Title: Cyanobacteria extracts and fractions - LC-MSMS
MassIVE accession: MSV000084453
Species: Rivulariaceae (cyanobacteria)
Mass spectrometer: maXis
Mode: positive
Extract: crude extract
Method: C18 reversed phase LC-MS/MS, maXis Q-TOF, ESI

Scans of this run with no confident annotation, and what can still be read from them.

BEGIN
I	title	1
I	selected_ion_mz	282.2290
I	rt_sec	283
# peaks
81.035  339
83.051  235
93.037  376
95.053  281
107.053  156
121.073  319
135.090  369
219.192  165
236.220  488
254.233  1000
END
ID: Losses from the precursor: CO to 254.233, CH2O2 to 236.220.

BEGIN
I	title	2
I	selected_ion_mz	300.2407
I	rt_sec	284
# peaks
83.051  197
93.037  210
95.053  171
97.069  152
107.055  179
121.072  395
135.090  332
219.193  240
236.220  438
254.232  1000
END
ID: Losses from the precursor: CH2O2 to 254.232, CH2O2 + H2O to 236.220.

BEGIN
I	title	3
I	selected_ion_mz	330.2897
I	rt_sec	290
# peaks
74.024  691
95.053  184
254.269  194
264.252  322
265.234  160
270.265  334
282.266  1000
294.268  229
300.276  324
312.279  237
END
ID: Losses from the precursor: CH2O to 300.276, C2H4O2 to 270.265. Fragments with one fitting formula: 74.024 C2H4NO2+.

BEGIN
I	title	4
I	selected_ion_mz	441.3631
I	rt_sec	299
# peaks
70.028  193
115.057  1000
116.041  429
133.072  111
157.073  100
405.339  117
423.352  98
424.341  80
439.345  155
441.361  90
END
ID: Losses from the precursor: 2 H2O to 405.339. Fragments with one fitting formula: 70.028 C3H4NO+.

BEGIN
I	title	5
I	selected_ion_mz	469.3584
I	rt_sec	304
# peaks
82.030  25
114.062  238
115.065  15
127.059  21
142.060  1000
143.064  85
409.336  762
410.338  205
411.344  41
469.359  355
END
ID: Losses from the precursor: C2H4O2 to 409.336. Fragments with one fitting formula: 142.060 C5H8N3O2+.

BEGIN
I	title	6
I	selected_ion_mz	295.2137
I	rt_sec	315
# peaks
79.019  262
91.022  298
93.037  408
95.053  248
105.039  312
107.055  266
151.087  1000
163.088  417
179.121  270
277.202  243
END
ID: Losses from the precursor: H2O to 277.202. Fragments with one fitting formula: 79.019 C5H3O+.

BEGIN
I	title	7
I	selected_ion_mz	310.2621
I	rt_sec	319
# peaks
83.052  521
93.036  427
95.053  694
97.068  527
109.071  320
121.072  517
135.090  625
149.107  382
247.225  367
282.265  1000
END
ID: Losses from the precursor: CO to 282.265. Fragments with one fitting formula: 149.107 C9H13N2+.

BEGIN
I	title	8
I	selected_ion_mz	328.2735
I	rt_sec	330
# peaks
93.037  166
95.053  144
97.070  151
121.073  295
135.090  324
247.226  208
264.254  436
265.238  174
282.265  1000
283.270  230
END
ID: Losses from the precursor: CH2O2 to 282.265, CH2O2 + H2O to 264.254.

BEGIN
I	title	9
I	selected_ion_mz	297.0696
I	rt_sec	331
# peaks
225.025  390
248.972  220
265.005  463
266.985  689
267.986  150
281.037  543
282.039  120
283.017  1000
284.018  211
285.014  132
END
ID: Likely metal adduct ion.

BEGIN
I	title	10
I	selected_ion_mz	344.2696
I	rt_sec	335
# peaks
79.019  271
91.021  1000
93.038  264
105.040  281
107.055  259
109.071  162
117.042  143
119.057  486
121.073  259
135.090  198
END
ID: Fragments with one fitting formula: 79.019 C5H3O+.

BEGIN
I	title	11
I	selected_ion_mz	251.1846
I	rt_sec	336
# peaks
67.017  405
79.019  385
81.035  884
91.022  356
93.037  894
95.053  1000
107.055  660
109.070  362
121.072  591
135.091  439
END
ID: Unassigned.

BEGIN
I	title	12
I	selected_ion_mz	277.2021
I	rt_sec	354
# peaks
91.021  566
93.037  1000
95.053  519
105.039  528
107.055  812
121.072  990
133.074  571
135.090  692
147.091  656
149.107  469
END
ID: Fragments with one fitting formula: 147.091 C9H11N2+.

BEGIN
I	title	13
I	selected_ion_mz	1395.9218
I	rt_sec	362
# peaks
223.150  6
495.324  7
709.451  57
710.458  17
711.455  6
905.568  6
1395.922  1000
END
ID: Composition C74H132NaO22+; not identified further. Another ion of the same compound would help confirm this.

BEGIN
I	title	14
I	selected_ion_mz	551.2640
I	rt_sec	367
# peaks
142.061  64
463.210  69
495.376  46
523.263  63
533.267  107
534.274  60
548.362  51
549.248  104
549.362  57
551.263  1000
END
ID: Losses from the precursor: CO to 523.263.

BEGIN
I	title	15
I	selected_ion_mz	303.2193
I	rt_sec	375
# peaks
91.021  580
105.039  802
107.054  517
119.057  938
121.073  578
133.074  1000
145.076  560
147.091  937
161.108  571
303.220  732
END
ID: Not annotated.
